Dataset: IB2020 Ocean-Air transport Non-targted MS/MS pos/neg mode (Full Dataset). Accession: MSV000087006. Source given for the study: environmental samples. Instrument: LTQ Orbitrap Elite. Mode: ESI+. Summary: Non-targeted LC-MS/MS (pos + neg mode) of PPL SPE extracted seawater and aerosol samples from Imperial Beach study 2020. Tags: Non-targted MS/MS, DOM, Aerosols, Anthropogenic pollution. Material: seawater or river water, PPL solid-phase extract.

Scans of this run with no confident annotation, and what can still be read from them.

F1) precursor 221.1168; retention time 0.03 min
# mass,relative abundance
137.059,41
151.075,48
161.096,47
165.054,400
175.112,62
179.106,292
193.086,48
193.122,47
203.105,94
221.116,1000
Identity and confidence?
C13H17O3+; most likely C13H16O3 as [M+H]+. No structure assigned. (p = 0.79).
Peak formulas, by exact mass: 221.116 C13H17O3+ (precursor) | 203.105 C13H15O2+ | 179.106 C11H15O2+ | 165.054 C9H9O3+ | 161.096 C11H13O+ | 151.075 C9H11O2+ | 137.059 C8H9O2+

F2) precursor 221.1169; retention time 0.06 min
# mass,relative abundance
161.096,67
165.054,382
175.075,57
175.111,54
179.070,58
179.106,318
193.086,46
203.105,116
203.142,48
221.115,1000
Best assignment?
C13H17O3+; most likely C13H16O3 as [M+H]+. No structure assigned. (p = 0.78).
Peak formulas, by exact mass: 221.115 C13H17O3+ (precursor) | 203.105 C13H15O2+ | 179.106 C11H15O2+ | 179.070 C10H11O3+ | 175.111 C12H15O+ | 175.075 C11H11O2+ | 165.054 C9H9O3+ | 161.096 C11H13O+

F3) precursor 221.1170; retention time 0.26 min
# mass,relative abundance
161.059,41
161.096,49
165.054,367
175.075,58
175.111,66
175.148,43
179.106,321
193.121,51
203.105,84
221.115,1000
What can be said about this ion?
C13H17O3+; most likely C13H16O3 as [M+H]+. No structure assigned. (p = 0.78).
Peak formulas, by exact mass: 221.115 C13H17O3+ (precursor) | 203.105 C13H15O2+ | 193.121 C12H17O2+ | 179.106 C11H15O2+ | 175.111 C12H15O+ | 175.075 C11H11O2+ | 165.054 C9H9O3+ | 161.059 C10H9O2+

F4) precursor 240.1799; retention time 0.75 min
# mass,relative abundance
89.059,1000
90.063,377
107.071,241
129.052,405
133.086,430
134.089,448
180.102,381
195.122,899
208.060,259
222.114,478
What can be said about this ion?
The ion is C10H26NO5+. This scan alone may not settle the call.

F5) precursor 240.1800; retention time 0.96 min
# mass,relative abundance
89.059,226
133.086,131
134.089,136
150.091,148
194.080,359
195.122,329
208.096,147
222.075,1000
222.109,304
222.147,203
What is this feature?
The ion is C10H26NO5+. This scan alone may not settle the call.

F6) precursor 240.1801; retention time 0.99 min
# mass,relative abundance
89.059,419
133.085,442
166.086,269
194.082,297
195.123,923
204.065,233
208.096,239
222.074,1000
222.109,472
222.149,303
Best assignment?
Best ion formula, uncertain: C10H26NO5+.

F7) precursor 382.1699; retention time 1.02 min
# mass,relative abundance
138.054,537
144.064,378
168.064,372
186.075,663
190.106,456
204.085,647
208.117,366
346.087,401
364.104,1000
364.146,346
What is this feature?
C15H28NO10+; most likely C15H27NO10 as [M+H]+. No structure assigned. (p = 0.77).
Peak formulas, by exact mass: 208.117 C8H18NO5+ | 204.085 C8H14NO5+ | 190.106 C8H16NO4+ | 186.075 C8H12NO4+ | 168.064 C8H10NO3+ | 144.064 C6H10NO3+ | 138.054 C7H8NO2+
Structure candidates for C15H27NO10 [M+H]+, most likely first: alpha-Fucp-(1->3)-GlcpNAcOMe, COC1OC(CO)C(O)C(OC2OC(C)C(O)C(O)C2O)C1NC(C)=O (0.10) | COC1OC(CO)C(OC2OC(C)C(O)C(O)C2O)C(O)C1NC(C)=O (0.04) | not listed (0.86)

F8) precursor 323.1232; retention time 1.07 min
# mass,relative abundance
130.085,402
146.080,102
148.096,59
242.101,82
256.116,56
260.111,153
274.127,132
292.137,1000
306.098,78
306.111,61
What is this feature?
Best ion formula, uncertain: C15H19N2O6+. This scan alone may not settle the call. Much of the strong signal is not assigned to this ion.

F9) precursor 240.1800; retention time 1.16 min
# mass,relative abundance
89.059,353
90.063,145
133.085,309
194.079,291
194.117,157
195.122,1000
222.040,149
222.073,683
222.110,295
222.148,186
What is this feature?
[M+NH4]+ of C10H22O5; best candidate, uncertain: 3,6,9,12-Tetraoxatetradecan-1-ol, CCOCCOCCOCCOCCO.

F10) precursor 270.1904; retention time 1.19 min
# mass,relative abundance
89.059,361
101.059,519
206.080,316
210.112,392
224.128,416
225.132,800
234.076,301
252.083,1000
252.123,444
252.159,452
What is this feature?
Precursor loses C2H7N to 225.132. No formula scored well. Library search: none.

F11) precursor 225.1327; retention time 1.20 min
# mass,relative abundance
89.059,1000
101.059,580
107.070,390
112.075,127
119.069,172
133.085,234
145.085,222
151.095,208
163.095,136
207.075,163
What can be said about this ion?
Low-mass fragments fit 163.095 C7H15O4+, 133.085 C6H13O3+, 119.069 C5H11O3+, 112.075 C6H10NO+, 107.070 C4H11O3+, 89.059 C4H9O2+. Often a marker: 133.085 (polyethylene glycol unit), 89.059 (polyethylene glycol unit); isomers are possible. No formula scored well. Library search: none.

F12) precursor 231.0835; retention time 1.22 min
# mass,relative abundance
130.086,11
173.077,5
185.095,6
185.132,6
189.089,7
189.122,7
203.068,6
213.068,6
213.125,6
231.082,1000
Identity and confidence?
Best ion formula, uncertain: C8H16NaO6+. This scan alone may not settle the call.

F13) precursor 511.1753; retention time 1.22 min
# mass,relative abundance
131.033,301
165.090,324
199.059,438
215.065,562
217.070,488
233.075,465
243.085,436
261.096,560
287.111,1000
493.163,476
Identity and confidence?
Precursor loses H2O to 493.163. Low-mass fragments fit 165.090 C10H13O2+, 131.033 C5H7O4+. No formula scored well. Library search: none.

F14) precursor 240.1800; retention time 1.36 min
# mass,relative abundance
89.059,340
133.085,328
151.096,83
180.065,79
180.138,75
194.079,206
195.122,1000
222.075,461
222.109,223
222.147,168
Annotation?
[M+NH4]+ of C10H22O5; best candidate, uncertain: 3,6,9,12-Tetraoxatetradecan-1-ol, CCOCCOCCOCCOCCO.

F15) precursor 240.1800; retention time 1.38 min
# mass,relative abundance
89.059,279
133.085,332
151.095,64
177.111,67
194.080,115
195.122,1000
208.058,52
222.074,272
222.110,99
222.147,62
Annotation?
[M+NH4]+ of C10H22O5; best candidate, uncertain: 3,6,9,12-Tetraoxatetradecan-1-ol, CCOCCOCCOCCOCCO. (p = 0.61).
Peak formulas, by exact mass: 195.122 C8H19O5+ | 177.111 C8H17O4+ | 151.095 C6H15O4+ | 89.059 C4H9O2+
Structure candidates for C10H22O5 [M+NH4]+, most likely first: 3,6,9,12-Tetraoxatetradecan-1-ol, CCOCCOCCOCCOCCO (0.61) | not listed (0.39)
